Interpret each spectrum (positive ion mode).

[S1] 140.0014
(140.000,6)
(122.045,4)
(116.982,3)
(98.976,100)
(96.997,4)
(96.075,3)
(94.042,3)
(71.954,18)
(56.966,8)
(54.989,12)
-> Reads as inorganic or metal-containing ion. It comes off at 0.1 min.

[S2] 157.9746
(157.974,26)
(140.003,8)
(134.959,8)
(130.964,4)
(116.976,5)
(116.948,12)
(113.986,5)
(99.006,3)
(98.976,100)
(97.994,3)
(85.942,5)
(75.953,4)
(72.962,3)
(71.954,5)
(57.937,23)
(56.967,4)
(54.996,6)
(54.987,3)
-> Reads as inorganic or metal-containing ion. It comes off at 0.2 min.

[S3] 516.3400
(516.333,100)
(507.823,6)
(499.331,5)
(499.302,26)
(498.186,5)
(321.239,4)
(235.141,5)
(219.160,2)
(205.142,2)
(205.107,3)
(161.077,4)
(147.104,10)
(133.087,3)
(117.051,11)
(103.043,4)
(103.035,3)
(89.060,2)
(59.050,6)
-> Low-mass fragments fit 89.060 C4H9O2+, 59.050 C3H7O+. It comes off at 0.3 min.

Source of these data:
Organism or sample type: Homo sapiens
Clinical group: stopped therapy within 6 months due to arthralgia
Time: baseline
Treatment: before aromatase inhibitor therapy
Method: positive mode
Material: serum
Data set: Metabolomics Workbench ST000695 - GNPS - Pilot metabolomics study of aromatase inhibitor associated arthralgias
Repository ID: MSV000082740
